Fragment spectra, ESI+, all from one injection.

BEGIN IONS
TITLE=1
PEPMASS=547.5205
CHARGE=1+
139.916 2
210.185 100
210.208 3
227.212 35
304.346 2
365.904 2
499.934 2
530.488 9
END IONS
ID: Tentative formulas, best first: C35H67N2O2+, score 0.84. Under C35H67N2O2+: assigned ions: 227.212 C13H27N2O+, 210.185 C13H24NO+. Retention time: 447 s.

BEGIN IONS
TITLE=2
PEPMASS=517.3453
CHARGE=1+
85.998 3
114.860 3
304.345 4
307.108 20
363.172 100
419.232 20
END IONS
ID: Tentative composition C31H50O4P+. Confidence 0.59. Retention time: 451 s.
Chance of each structure for C31H49O4P [M+H]+: CC(C)OP(=O)(Oc1ccc(C(C)(C)C)cc1C(C)(C)C)Oc1ccc(C(C)(C)C)cc1C(C)(C)C (in silico): 12% | other: 88%
Fragment ions: 363.172: C20H28O4P+ | 307.108: C16H20O4P+

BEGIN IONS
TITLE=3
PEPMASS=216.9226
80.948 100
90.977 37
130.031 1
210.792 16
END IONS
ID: Tentative composition C5H4Cl3O3+. Much of the strong signal is not assigned to this ion. Retention time: 451 s.

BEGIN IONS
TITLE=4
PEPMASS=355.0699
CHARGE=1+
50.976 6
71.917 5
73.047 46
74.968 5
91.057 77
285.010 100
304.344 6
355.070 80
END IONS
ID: Likely siloxane background ion. Confidence 0.95. Retention time: 447 s.

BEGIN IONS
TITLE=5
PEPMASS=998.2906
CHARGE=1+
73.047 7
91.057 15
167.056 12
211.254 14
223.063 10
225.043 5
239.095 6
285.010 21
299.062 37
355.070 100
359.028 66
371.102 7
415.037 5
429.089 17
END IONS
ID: Likely siloxane background ion. Confidence 0.95. Retention time: 448 s.

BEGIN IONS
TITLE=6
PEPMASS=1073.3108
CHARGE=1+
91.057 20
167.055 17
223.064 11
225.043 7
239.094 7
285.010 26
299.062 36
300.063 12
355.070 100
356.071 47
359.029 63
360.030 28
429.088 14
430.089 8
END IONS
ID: Likely siloxane background ion. Confidence 0.95. Retention time: 449 s.

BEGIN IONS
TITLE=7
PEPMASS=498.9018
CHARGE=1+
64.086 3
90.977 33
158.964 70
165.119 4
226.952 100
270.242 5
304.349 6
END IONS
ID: Likely salt cluster ion: C7H3O10F6Na6+. Confidence 0.96. Retention time: 452 s.

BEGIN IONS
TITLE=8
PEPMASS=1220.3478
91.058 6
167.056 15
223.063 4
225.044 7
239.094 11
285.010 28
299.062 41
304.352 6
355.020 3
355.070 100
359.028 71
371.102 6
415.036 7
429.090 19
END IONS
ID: Likely siloxane background ion. Confidence 0.95. Retention time: 452 s.

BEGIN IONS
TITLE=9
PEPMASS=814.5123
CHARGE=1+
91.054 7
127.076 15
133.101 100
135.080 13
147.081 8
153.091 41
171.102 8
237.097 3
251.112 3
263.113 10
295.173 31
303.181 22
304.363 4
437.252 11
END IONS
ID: Small ions: 171.102 C9H15O3+, 133.101 C10H13+, 127.076 C7H11O2+, 91.054 C7H7+. Retention time: 450 s.

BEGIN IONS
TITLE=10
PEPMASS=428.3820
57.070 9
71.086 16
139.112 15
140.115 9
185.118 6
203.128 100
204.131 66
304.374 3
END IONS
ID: C26H51O4+; most likely C26H50O4 as [M+H]+. No structure assigned. Likely class: Fatty Acyls. The selected precursor is its M+1 isotope peak. Confidence 0.88. Retention time: 450 s.

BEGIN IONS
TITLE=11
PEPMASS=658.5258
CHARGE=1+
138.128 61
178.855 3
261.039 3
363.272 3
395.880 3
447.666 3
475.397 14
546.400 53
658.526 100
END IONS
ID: Tentative formulas, best first: C37H72NO8+, score 0.80. If right, neutral C37H71NO8, [M+H]+. Under C37H72NO8+: assigned ions: 546.400 C29H56NO8+, 475.397 C27H55O6+, 138.128 C9H16N+. Retention time: 447 s.

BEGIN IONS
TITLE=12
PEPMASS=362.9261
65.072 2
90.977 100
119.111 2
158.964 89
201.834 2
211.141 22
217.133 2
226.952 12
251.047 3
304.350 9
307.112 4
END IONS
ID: Likely salt cluster ion: C5H5O10Na6+. Confidence 0.94. Retention time: 452 s.

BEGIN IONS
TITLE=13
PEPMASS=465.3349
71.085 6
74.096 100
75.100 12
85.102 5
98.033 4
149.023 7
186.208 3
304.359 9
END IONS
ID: Composition C26H50KO4+; not identified further. This ion alone may not settle the call. Much of the strong signal is not assigned to this ion. Retention time: 449 s.

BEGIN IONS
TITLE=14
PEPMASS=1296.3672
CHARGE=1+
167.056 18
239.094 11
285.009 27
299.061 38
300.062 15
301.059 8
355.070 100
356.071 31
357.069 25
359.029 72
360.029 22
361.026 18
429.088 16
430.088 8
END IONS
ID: Likely siloxane background ion. Confidence 0.95. Retention time: 452 s.

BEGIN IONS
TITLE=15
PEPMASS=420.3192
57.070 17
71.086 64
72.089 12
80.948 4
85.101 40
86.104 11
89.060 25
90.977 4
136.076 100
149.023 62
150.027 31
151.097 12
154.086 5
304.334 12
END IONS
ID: Composition C26H43O4+; not identified further. Likely class: Benzene and substituted derivatives. The selected precursor is its M+1 isotope peak. Confidence 0.96. Retention time: 450 s.

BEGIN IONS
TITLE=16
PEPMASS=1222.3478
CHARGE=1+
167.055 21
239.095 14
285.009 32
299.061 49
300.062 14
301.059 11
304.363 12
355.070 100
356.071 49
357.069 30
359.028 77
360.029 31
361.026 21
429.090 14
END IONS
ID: Likely siloxane background ion. Confidence 0.95. Retention time: 452 s.

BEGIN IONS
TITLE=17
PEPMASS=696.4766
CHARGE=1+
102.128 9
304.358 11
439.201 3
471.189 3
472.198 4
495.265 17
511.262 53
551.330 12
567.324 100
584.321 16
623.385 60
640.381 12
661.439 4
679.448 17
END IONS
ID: Neutral losses: NH3 to 679.448. Small ions: 102.128 C6H16N+. Tentative formulas, best first: C42H67NO5P+, score 0.17. Retention time: 449 s.

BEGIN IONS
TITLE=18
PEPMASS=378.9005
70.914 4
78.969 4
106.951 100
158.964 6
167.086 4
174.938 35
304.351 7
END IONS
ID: Likely inorganic or metal-containing ion. Confidence 0.80. Retention time: 453 s.

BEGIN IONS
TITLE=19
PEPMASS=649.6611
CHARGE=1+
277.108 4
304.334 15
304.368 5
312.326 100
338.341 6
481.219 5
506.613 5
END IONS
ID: Tentative composition C42H85N2O2+. Confidence 0.87. Retention time: 450 s.
Fragment ions: 338.341: C22H44NO+ | 312.326: C20H42NO+

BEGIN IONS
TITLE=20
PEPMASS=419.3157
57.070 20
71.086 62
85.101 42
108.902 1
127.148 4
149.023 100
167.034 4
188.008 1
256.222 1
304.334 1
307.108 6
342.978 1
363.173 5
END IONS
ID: C26H43O4+; most likely C26H42O4 as [M+H]+. No structure assigned. Confidence 0.98. Retention time: 452 s.
Chance of each structure for C26H42O4 [M+H]+: Diisononyl phthalate, CC(C)CCCCCCOC(=O)c1ccccc1C(=O)OCCCCCCC(C)C: 30% | Bis(3,5,5-trimethylhexyl) phthalate, CC(CCOC(=O)c1ccccc1C(=O)OCCC(C)CC(C)(C)C)CC(C)(C)C: 5% | bis(2,4-dimethylheptyl) benzene-1,2-dicarboxylate, CCCC(C)CC(C)COC(=O)c1ccccc1C(=O)OCC(C)CC(C)CCC: 3% | other: 62%
Fragment ions: 167.034: C8H7O4+ | 149.023: C8H5O3+ | 127.148: C9H19+ | 85.101: C6H13+ | 71.086: C5H11+ | 57.070: C4H9+

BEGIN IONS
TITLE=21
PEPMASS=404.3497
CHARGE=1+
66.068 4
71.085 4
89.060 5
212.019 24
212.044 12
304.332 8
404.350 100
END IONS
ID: Small ions: 89.060 C4H9O2+, 71.085 C5H11+. Often a marker: 89.060 (polyethylene glycol unit); isomers are possible. Retention time: 453 s.

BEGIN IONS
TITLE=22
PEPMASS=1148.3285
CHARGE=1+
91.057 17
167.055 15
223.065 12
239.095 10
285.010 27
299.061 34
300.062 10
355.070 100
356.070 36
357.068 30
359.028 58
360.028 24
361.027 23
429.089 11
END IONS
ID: Likely siloxane background ion. Confidence 0.95. Retention time: 451 s.

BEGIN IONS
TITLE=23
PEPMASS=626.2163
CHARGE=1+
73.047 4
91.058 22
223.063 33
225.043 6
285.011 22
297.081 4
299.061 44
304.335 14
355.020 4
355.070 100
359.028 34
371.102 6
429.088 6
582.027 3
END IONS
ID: Likely siloxane background ion. Confidence 0.95. Retention time: 450 s.

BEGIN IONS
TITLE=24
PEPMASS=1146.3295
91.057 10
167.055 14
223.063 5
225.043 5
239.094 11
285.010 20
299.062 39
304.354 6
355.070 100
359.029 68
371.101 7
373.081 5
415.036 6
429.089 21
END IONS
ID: Likely siloxane background ion. Confidence 0.95. Retention time: 451 s.

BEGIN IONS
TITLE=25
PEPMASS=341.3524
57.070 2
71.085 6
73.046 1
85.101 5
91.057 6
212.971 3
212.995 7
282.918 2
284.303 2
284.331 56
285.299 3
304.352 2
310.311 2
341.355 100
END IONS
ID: Tentative formulas, best first: C21H45N2O+, score 0.54. If right, neutral C21H44N2O, [M+H]+. Under C21H45N2O+: fragment formulas: 310.311 C20H40NO+, 284.331 C19H42N+, 85.101 C6H13+, 71.085 C5H11+. Retention time: 450 s.

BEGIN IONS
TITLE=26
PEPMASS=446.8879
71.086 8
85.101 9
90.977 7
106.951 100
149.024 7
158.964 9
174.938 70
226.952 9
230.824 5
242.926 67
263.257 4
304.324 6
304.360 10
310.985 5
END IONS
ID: Likely inorganic or metal-containing ion. Confidence 0.80. Retention time: 452 s.

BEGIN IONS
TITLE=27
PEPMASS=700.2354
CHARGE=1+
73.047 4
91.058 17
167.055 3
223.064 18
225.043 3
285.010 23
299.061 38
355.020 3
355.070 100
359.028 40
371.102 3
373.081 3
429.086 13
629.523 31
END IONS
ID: Likely siloxane background ion. Confidence 0.95. Retention time: 452 s.

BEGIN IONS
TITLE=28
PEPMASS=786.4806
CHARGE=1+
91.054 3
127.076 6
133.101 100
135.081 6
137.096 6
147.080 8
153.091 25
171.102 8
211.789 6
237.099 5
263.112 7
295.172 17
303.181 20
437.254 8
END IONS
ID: Small ions: 137.096 C9H13O+, 135.081 C9H11O+, 133.101 C10H13+, 127.076 C7H11O2+. Retention time: 450 s.

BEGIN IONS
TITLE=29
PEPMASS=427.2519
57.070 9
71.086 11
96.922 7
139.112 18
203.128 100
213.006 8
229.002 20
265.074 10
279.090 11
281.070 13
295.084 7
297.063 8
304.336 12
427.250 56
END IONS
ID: Small ions: 139.112 C9H15O+, 71.086 C5H11+, 57.070 C4H9+. Retention time: 448 s.

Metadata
Source: Komagataella phaffii
Acquired on: Q Exactive HF
Method: 2D HILIC-RP LC-MS/MS, positive mode, Q Exactive HF, data-dependent
Material: yeast cells lipid extract
Title: Komagataella phaffii lipids 2D RP HILIC
Keywords: yeast, RP, HILIC, lipids
Repository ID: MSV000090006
